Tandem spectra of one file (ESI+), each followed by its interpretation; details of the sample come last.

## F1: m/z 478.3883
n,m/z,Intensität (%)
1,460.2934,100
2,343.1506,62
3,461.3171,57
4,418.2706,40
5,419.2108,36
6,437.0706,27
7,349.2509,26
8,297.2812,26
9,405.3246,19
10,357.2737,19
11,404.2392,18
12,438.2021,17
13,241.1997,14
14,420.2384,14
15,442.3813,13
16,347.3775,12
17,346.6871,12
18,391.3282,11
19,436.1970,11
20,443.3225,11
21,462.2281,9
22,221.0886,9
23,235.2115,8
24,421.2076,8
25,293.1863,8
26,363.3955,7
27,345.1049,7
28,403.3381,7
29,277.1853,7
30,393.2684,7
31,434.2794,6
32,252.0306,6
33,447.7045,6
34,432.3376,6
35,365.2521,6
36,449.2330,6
Best ion formula, uncertain: C29H52NO4+. This scan alone may not settle the call. Some main peaks are unassigned, so the spectrum may be mixed. Retention time: 32.8 min.

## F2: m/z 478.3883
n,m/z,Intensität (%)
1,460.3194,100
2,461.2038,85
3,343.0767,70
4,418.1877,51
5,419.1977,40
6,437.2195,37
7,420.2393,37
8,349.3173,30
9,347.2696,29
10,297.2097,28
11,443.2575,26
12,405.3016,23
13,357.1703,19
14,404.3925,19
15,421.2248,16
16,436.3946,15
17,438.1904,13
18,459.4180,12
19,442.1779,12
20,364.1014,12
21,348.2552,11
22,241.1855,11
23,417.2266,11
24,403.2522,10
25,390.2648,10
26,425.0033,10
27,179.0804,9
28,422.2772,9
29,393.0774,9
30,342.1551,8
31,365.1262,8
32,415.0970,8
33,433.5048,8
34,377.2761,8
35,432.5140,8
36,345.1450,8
Best ion formula, uncertain: C29H52NO4+. Some main peaks are unassigned, so the spectrum may be mixed. Retention time: 32.3 min.

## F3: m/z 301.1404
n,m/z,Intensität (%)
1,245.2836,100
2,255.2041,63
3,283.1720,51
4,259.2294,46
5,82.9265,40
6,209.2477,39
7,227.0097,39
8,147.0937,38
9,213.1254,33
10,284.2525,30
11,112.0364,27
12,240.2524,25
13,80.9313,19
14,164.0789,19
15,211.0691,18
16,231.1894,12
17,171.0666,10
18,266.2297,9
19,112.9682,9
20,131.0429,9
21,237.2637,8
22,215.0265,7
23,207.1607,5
Best ion formula, uncertain: C16H22NaO4+. This scan alone may not settle the call. Some main peaks are unassigned, so the spectrum may be mixed. Retention time: 32.7 min.

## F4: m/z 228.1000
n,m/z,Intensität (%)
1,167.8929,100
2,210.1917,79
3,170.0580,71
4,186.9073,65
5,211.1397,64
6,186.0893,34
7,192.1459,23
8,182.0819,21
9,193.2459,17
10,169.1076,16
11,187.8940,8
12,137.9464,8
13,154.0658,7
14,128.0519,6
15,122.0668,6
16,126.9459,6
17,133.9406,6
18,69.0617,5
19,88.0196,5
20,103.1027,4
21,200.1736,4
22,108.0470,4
Precursor loses C2H2O to 186.0893. No confident formula. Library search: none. Retention time: 32.7 min.

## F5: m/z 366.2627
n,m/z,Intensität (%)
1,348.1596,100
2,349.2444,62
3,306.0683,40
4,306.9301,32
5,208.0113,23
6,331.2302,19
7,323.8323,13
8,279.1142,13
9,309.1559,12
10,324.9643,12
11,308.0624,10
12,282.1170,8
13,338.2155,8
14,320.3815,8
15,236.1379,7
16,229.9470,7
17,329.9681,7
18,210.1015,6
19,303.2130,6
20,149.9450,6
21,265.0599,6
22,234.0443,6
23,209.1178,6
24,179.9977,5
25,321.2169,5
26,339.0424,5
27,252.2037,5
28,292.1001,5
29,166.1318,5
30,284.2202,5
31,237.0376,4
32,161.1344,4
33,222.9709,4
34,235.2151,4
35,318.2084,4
Best ion formula, uncertain: C21H36NO4+. Some main peaks are unassigned, so the spectrum may be mixed. Retention time: 32.6 min.

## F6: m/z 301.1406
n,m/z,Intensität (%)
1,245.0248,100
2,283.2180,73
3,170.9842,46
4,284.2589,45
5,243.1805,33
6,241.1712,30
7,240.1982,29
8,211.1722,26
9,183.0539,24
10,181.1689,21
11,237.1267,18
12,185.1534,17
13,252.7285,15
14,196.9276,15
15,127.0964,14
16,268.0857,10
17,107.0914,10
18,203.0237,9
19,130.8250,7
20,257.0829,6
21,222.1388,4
Best ion formula, uncertain: C16H22NaO4+. This scan alone may not settle the call. Some main peaks are unassigned, so the spectrum may be mixed. Retention time: 33.1 min.

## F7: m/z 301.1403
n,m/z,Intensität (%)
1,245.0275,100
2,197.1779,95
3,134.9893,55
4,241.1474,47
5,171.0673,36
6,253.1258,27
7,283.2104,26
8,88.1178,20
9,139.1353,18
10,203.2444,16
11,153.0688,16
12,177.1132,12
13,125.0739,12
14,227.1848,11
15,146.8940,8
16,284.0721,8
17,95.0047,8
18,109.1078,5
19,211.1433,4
Best ion formula, uncertain: C16H22NaO4+. This scan alone may not settle the call. Some main peaks are unassigned, so the spectrum may be mixed. Retention time: 32.3 min.

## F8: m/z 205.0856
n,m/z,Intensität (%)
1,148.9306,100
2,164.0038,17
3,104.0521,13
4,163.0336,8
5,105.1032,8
Ion formula C12H13O3+; adduct and structure open. This scan alone may not settle the call. Some main peaks are unassigned, so the spectrum may be mixed. Retention time: 32.8 min.

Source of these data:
Source: Homo sapiens
Instrument: LTQ Velos ETD
Study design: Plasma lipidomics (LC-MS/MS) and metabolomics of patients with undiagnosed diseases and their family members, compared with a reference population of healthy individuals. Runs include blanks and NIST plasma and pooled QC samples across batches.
Method: LC-MS/MS lipidomics, positive mode
Clinical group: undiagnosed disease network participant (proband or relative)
Material: blood plasma
Study: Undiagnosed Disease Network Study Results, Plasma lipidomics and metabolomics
